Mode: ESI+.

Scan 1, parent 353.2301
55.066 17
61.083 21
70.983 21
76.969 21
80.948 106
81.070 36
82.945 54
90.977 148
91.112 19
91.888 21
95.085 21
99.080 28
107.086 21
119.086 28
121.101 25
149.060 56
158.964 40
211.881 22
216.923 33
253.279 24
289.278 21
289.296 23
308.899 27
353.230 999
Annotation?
Best ion formula, uncertain: C18H34NaO5+. This scan alone may not settle the call. Elutes at 268 s.

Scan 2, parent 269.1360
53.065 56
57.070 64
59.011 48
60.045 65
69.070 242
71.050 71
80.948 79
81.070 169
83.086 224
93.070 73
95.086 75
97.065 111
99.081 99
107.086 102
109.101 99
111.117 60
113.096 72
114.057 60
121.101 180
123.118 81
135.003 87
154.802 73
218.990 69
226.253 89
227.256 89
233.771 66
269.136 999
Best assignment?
Best ion formula, uncertain: C12H22NaO5+. The call may need more than this one scan. Confidence 0.73. Elutes at 269 s.
Peak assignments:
57.070: C4H9+
69.070: C5H9+
71.050: C4H7O+
81.070: C6H9+
83.086: C6H11+
93.070: C7H9+
95.086: C7H11+
97.065: C6H9O+
99.081: C6H11O+
107.086: C8H11+
109.101: C8H13+
111.117: C8H15+
113.096: C7H13O+
121.101: C9H13+
123.118: C9H15+
269.136: C12H22NaO5+ precursor

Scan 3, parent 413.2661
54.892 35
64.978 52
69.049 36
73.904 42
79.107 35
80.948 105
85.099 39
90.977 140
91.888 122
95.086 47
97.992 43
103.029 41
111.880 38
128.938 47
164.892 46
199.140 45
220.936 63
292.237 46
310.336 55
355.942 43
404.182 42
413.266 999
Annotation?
Best ion formula, uncertain: C24H38NaO4+. This scan alone may not settle the call. Elutes at 270 s.

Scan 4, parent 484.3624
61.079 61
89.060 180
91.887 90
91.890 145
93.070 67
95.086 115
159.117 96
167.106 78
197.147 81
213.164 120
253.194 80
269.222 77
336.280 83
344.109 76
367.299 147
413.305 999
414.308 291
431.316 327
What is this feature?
Tentatively CC(CCCC(CO)C(=O)O)C1CCC2C3C(O)CC4CC(O)CCC4(C)C3CC(O)C12C or a related isomer (C27H46O6, [M+NH4]+). Class: Steroids and steroid derivatives. Confidence 0.67. Elutes at 270 s.
Peak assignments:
93.070: C7H9+
95.086: C7H11+
159.117: C12H15+
167.106: C10H15O2+
213.164: C16H21+
253.194: C19H25+
367.299: C26H39O+
413.305: C27H41O3+ loss of H9NO3
431.316: C27H43O4+ loss of 2 H2O + NH3

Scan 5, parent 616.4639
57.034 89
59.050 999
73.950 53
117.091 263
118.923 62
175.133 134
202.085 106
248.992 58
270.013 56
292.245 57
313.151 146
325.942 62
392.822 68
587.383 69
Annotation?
Tentatively PPG (10), CC(O)COC(C)COC(C)COC(C)COC(C)COC(C)COC(C)COC(C)COC(C)COC(C)CO (C30H62O11, [M+NH4]+). Class: Organooxygen compounds. Confidence 0.63. Elutes at 271 s.
Peak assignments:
57.034: C3H5O+
59.050: C3H7O+
117.091: C6H13O2+
175.133: C9H19O3+
Possible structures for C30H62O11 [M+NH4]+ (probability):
PPG (10), CC(O)COC(C)COC(C)COC(C)COC(C)COC(C)COC(C)COC(C)COC(C)COC(C)CO, p=63%
CC(O)COC(C)COC(C)COC(C)COC(C)COCC(C)OCC(C)OCC(C)OCC(C)OCC(C)O, p=9%
something else, p=28%

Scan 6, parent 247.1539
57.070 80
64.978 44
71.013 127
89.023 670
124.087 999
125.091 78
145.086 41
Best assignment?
The ion is C12H23O5+. Elutes at 272 s.

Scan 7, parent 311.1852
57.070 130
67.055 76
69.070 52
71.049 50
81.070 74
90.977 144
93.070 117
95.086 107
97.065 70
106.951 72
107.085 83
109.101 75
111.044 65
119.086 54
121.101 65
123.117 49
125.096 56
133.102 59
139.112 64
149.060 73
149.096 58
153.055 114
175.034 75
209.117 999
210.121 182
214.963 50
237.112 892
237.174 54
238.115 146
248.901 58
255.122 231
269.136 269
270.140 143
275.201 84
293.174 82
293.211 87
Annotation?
Best ion formula, uncertain: C17H27O5+. Confidence 0.89. Elutes at 272 s.
Peak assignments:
57.070: C4H9+
67.055: C5H7+
69.070: C5H9+
71.049: C4H7O+
81.070: C6H9+
93.070: C7H9+
95.086: C7H11+
97.065: C6H9O+
107.085: C8H11+
109.101: C8H13+
111.044: C6H7O2+
119.086: C9H11+
121.101: C9H13+
123.117: C9H15+
125.096: C8H13O+
133.102: C10H13+
139.112: C9H15O+
149.060: C9H9O2+
149.096: C10H13O+
153.055: C8H9O3+
209.117: C12H17O3+
237.112: C13H17O4+ loss of C4H10O
255.122: C13H19O5+ loss of C4H8
293.174: C17H25O4+ loss of H2O

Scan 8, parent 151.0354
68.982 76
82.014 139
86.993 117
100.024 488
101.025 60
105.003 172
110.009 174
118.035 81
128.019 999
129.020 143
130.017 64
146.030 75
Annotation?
Probably not a sample metabolite as such: magnesium adduct ion, MgC5H7N2O2+. Confidence 0.79. Elutes at 273 s.

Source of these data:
Species: Homo sapiens
Instrument: Q Exactive
Preparation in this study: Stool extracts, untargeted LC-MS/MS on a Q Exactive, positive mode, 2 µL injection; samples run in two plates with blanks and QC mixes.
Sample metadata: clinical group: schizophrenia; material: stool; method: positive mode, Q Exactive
Dataset: Schizophrenia and aging study
MassIVE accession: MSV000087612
